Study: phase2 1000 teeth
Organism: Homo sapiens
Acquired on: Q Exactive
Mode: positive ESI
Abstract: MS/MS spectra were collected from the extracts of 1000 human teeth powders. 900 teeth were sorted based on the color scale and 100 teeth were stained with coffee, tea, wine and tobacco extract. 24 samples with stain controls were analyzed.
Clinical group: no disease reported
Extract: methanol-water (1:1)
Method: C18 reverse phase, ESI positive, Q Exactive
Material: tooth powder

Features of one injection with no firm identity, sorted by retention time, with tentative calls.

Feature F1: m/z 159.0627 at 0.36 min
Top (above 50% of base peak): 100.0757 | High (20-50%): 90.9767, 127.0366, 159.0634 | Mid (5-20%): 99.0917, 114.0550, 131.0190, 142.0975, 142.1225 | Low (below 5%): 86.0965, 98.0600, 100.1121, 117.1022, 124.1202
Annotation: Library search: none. Formula: undetermined. Mass differences fit CH4O to 127.0366. Small ions: 114.0550 C5H8NO2+.

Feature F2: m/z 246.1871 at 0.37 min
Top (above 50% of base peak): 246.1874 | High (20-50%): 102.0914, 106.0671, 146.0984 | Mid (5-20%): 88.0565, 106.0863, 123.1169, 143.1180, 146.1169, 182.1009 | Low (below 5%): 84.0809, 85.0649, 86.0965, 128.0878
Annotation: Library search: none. Formula: undetermined. Small ions: 123.1169 C9H15+, 102.0914 C5H12NO+, 86.0965 C5H12N+, 85.0649 C5H9O+, 84.0809 C5H10N+.

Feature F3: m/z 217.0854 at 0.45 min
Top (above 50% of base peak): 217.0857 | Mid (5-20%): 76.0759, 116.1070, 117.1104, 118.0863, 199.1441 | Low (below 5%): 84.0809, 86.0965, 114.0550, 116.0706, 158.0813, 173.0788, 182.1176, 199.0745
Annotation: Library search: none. Formula: undetermined. Mass differences fit H2O to 199.0745. Small ions: 86.0965 C5H12N+, 84.0809 C5H10N+, 76.0759 C3H10NO+. Often a marker: 86.0965 (leucine or isoleucine immonium), 84.0809 (lysine or pipecolate immonium); isomers are possible.

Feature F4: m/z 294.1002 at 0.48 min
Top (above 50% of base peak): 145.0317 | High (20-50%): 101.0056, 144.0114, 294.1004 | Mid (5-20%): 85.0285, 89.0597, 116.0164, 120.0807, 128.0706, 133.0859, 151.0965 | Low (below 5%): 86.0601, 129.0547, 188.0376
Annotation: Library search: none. Tentative formulas, best first: C11H20NO6S+ 0.86. The first would be C11H19NO6S as [M+H]+. Assuming C11H20NO6S+: fragments: 151.0965 C6H15O4+, 145.0317 C6H9O2S+, 144.0114 C5H6NO2S+, 133.0859 C6H13O3+, 128.0706 C6H10NO2+, 120.0807 C8H10N+, 116.0164 C4H6NOS+, 101.0056 C4H5OS+, 89.0597 C4H9O2+, 85.0285 C4H5O2+.

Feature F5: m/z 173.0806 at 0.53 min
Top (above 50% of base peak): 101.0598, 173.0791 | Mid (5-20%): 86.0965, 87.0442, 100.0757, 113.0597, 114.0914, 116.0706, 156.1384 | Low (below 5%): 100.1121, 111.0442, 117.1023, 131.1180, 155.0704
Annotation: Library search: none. Formula: undetermined. Mass differences fit C2H4O2 to 113.0597. Small ions: 116.0706 C5H10NO2+, 113.0597 C6H9O2+, 111.0442 C6H7O2+, 101.0598 C5H9O2+, 100.0757 C5H10NO+, 87.0442 C4H7O2+.

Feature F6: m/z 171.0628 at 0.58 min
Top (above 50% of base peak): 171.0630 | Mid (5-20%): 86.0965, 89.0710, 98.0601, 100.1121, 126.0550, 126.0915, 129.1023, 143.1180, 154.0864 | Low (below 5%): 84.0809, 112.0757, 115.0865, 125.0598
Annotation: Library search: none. Formula: undetermined. Small ions: 126.0550 C6H8NO2+, 98.0601 C5H8NO+, 89.0710 C3H9N2O+.

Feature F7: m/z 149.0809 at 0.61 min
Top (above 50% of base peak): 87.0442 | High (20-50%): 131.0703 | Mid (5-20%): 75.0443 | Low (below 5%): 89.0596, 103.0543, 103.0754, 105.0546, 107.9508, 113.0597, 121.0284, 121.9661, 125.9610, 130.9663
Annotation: C6H13O4+; most likely C6H12O4 as [M+H]+. No structure assigned.
Structure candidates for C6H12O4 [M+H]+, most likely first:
Abequose, CC1OC(O)C(O)CC1O 0.32
beta-Olivopyranose, CC1OC(O)CC(O)C1O 0.05
none of these 0.63
Peaks:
m/z 131.0703 C6H11O3+ loss of H2O
m/z 103.0754 C5H11O2+ loss of CH2O2
m/z 87.0442 C4H7O2+ loss of C2H6O2
m/z 75.0443 C3H7O2+ loss of C3H6O2

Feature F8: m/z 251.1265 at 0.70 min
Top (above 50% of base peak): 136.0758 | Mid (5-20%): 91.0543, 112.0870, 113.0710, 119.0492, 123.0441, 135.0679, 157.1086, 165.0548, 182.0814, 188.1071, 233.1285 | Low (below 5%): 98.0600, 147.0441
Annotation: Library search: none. Formula: undetermined. Small ions: 123.0441 C7H7O2+, 113.0710 C5H9N2O+, 112.0870 C5H10N3+, 91.0543 C7H7+.

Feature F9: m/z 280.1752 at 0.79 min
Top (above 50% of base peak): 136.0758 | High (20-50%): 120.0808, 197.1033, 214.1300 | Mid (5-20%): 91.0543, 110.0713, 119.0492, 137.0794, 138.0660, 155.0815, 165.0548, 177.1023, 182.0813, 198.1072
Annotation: Ion formula probably C12H26NO6+. A better scan would help confirm this.
Peaks:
m/z 182.0813 C9H12NO3+ loss of C3H14O3
m/z 119.0492 C8H7O+
m/z 91.0543 C7H7+

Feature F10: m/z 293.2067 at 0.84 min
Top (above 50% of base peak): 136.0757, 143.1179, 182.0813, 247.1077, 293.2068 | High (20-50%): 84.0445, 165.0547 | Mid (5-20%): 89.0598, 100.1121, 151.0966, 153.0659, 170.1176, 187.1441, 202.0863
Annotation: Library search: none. Formula: undetermined. Small ions: 151.0966 C6H15O4+, 143.1179 C7H15N2O+, 100.1121 C6H14N+, 89.0598 C4H9O2+, 84.0445 C4H6NO+. Often a marker: 89.0598 (polyethylene glycol unit), 84.0445 (glutamate or glutamine fragment); isomers are possible.

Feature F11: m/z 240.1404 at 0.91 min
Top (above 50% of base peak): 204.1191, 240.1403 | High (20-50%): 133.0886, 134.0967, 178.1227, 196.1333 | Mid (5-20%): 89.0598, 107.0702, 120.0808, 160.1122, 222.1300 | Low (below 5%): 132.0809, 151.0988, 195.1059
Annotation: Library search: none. Formula: undetermined. Mass differences fit 2 H2O to 204.1191. Small ions: 134.0967 C9H12N+, 120.0808 C8H10N+.

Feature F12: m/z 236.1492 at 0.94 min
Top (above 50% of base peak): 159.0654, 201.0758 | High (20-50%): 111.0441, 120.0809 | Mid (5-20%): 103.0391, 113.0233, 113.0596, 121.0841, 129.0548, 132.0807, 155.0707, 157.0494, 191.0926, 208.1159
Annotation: Ion formula probably C10H22NO5+.
Peaks:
m/z 159.0654 C7H11O4+ loss of C3H11NO
m/z 155.0707 C8H11O3+ loss of C2H11NO2
m/z 129.0548 C6H9O3+
m/z 113.0596 C6H9O2+
m/z 113.0233 C5H5O3+
m/z 111.0441 C6H7O2+
m/z 103.0391 C4H7O3+

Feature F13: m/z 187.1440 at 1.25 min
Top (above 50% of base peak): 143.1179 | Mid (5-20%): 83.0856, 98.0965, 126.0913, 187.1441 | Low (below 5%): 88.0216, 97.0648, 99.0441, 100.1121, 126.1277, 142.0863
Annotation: C9H19N2O2+; most likely C9H18N2O2 as [M+H]+. No structure assigned.
Structure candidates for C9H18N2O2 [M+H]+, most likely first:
CC(=O)C(=O)NCCCCCCN (in silico) 0.07
C=COC(=O)NCCCCCCN (in silico) 0.05
none of these 0.88
Peaks:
m/z 187.1441 precursor
m/z 143.1179 C7H15N2O+ loss of C2H4O
m/z 126.0913 C7H12NO+ loss of C2H7NO
m/z 98.0965 C6H12N+ loss of C3H7NO2
m/z 97.0648 C6H9O+ loss of C3H10N2O
m/z 83.0856 C6H11+

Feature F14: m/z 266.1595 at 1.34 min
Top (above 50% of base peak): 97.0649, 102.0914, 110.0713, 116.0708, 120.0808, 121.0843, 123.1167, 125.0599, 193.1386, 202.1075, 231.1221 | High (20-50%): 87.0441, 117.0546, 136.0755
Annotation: The ion is C11H24NO6+. A better scan would help confirm this.
Peaks:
m/z 231.1221 C11H19O5+ loss of H2O + NH3
m/z 202.1075 C9H16NO4+ loss of C2H8O2
m/z 125.0599 C7H9O2+
m/z 123.1167 C9H15+
m/z 117.0546 C5H9O3+
m/z 97.0649 C6H9O+
m/z 87.0441 C4H7O2+

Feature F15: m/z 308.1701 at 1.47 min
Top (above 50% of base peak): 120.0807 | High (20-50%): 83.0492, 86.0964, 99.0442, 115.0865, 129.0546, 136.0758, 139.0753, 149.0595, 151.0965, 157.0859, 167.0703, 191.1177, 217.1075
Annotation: Ion formula probably C13H26NO7+.
Peaks:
m/z 217.1075 C10H17O5+ loss of C3H9NO2
m/z 167.0703 C9H11O3+
m/z 157.0859 C8H13O3+
m/z 151.0965 C6H15O4+
m/z 149.0595 C9H9O2+
m/z 139.0753 C8H11O2+
m/z 129.0546 C6H9O3+
m/z 99.0442 C5H7O2+
m/z 83.0492 C5H7O+

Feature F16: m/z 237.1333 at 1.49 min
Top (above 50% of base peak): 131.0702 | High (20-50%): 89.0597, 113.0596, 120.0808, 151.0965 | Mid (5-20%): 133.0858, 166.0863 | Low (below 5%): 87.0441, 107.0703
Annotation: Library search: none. Tentative formulas, best first: C10H21O6+ 0.72. The first would be C10H20O6 as [M+H]+. Assuming C10H21O6+: peaks explained: 151.0965 C6H15O4+, 133.0858 C6H13O3+, 131.0702 C6H11O3+, 113.0596 C6H9O2+, 89.0597 C4H9O2+, 87.0441 C4H7O2+.

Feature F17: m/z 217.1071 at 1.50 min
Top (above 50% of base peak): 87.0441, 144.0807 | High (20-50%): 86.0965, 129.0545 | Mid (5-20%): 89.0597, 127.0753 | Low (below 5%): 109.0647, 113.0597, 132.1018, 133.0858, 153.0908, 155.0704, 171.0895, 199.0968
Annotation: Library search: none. Formula: undetermined. Small ions: 144.0807 C10H10N+, 129.0545 C6H9O3+, 127.0753 C7H11O2+, 89.0597 C4H9O2+, 87.0441 C4H7O2+, 86.0965 C5H12N+. Often a marker: 86.0965 (leucine or isoleucine immonium); isomers are possible.

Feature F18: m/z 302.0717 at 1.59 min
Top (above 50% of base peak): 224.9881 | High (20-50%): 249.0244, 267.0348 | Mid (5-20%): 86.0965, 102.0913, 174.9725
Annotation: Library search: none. Tentative formulas, best first: C12H17ClN3O2S+ 0.65. The first would be C12H16ClN3O2S as [M+H]+. Assuming C12H17ClN3O2S+: peaks explained: 267.0348 C12H12ClN2OS+, 249.0244 C12H10ClN2S+, 224.9881 C9H6ClN2OS+, 174.9725 C5H4ClN2OS+, 102.0913 C5H12NO+, 86.0965 C5H12N+. Mass differences fit H2O + NH3 to 267.0348.

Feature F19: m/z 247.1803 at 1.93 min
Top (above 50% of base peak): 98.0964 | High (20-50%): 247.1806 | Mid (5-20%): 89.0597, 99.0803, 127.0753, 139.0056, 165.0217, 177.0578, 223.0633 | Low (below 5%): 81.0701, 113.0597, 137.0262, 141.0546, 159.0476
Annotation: Likely mepivacaine, Cc1cccc(C)c1NC(=O)C1CCCCN1C (C15H22N2O, [M+H]+).
Structure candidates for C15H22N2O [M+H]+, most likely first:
mepivacaine, Cc1cccc(C)c1NC(=O)C1CCCCN1C 0.84
none of these 0.16
Peaks:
m/z 247.1806 precursor
m/z 99.0803 C6H11O+
m/z 98.0964 C6H12N+ (*C1CCCCN1C)
m/z 81.0701 C6H9+

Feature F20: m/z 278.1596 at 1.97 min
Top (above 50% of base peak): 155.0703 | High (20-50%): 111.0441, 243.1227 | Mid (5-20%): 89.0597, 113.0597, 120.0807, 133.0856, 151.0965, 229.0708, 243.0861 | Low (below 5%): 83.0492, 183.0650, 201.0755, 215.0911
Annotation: Ion formula probably C12H24NO6+. Some main peaks are unassigned, so the spectrum may be mixed.

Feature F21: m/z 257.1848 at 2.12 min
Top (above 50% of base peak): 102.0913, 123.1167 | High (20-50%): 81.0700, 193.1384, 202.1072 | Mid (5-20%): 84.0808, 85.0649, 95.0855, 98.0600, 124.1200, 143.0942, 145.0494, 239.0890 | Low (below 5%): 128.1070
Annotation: Ion formula probably C13H25N2O3+. A better scan would help confirm this.
Peaks:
m/z 128.1070 C7H14NO+
m/z 123.1167 C9H15+
m/z 102.0913 C5H12NO+
m/z 98.0600 C5H8NO+
m/z 95.0855 C7H11+
m/z 85.0649 C5H9O+
m/z 84.0808 C5H10N+
m/z 81.0700 C6H9+

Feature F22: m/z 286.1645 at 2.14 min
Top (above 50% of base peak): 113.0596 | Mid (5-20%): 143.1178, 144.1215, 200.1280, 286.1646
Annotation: Ion formula probably C14H24NO5+.
Structure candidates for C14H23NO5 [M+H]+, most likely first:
C=C(C)C(=O)OCCN(CCO)CCOC(=O)C(=C)C 0.15
none of these 0.85
Peaks:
m/z 286.1646 precursor
m/z 200.1280 C10H18NO3+ loss of C4H6O2
m/z 113.0596 C6H9O2+

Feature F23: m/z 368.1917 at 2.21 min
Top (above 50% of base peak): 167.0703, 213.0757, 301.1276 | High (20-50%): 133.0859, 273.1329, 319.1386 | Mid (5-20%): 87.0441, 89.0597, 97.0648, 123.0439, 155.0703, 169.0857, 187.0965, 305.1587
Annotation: C15H30NO9+; most likely C15H26O9 as [M+NH4]+. No structure assigned. A better scan would help confirm this.
Peaks:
m/z 319.1386 C14H23O8+ loss of CH7NO
m/z 305.1587 C14H25O7+ loss of CH5NO2
m/z 301.1276 C14H21O7+ loss of CH9NO2
m/z 273.1329 C13H21O6+ loss of C2H9NO3
m/z 187.0965 C9H15O4+
m/z 169.0857 C9H13O3+
m/z 167.0703 C9H11O3+
m/z 155.0703 C8H11O3+
m/z 133.0859 C6H13O3+
m/z 123.0439 C7H7O2+
m/z 97.0648 C6H9O+
m/z 89.0597 C4H9O2+
m/z 87.0441 C4H7O2+

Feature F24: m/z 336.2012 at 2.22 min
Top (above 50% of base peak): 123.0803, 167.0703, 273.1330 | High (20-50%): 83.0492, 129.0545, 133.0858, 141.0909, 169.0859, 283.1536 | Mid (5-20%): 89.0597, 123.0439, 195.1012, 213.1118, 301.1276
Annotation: Ion formula probably C15H30NO7+. The call may need more than this one scan.
Peaks:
m/z 283.1536 C15H23O5+ loss of 2 H2O + NH3
m/z 273.1330 C13H21O6+ loss of C2H9NO
m/z 169.0859 C9H13O3+
m/z 167.0703 C9H11O3+
m/z 141.0909 C8H13O2+
m/z 133.0858 C6H13O3+
m/z 129.0545 C6H9O3+
m/z 123.0803 C8H11O+
m/z 123.0439 C7H7O2+
m/z 89.0597 C4H9O2+
m/z 83.0492 C5H7O+

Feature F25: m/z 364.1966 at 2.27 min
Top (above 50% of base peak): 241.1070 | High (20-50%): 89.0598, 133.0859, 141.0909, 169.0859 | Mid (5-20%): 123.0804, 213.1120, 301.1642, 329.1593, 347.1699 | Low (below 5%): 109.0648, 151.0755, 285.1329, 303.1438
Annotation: C16H30NO8+; most likely C16H26O8 as [M+NH4]+. No structure assigned.
Peaks:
m/z 347.1699 C16H27O8+ loss of NH3
m/z 329.1593 C16H25O7+ loss of H2O + NH3
m/z 301.1642 C15H25O6+ loss of CH5NO2
m/z 285.1329 C14H21O6+ loss of C2H9NO2
m/z 213.1120 C11H17O4+
m/z 169.0859 C9H13O3+
m/z 141.0909 C8H13O2+
m/z 133.0859 C6H13O3+
m/z 123.0804 C8H11O+
m/z 89.0598 C4H9O2+

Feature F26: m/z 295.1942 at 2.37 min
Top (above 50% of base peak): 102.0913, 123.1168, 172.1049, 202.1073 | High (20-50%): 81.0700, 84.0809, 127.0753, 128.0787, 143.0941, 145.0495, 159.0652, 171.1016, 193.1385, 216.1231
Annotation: The ion is C13H28NO6+. What was isolated is the M+1 isotope of that ion.

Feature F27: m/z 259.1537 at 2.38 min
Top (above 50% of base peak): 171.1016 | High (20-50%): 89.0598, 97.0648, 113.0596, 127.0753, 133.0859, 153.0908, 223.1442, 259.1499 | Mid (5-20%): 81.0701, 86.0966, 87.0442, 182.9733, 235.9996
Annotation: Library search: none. Formula: undetermined. Small ions: 171.1016 C9H15O3+, 133.0859 C6H13O3+, 127.0753 C7H11O2+, 113.0596 C6H9O2+, 97.0648 C6H9O+, 89.0598 C4H9O2+, 87.0442 C4H7O2+, 86.0966 C5H12N+, 81.0701 C6H9+. Often a marker: 133.0859 (polyethylene glycol unit), 89.0598 (polyethylene glycol unit), 86.0966 (leucine or isoleucine immonium); isomers are possible.

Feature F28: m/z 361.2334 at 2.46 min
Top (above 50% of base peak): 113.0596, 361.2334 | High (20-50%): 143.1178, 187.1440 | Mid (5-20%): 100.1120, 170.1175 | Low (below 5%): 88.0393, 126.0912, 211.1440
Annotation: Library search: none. Tentative formulas, best first: C17H33N2O6+ 0.78. The first would be C17H32N2O6 as [M+H]+. Assuming C17H33N2O6+: main product ions: 187.1440 C9H19N2O2+, 170.1175 C9H16NO2+, 143.1178 C7H15N2O+, 113.0596 C6H9O2+, 100.1120 C6H14N+.

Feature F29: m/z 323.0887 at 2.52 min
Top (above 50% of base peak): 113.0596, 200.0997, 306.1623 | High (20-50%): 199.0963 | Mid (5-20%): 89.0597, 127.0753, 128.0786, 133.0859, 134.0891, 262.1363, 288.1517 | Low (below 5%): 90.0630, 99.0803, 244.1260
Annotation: Ion formula probably C12H20O8P+. Some main peaks are unassigned, so the spectrum may be mixed.
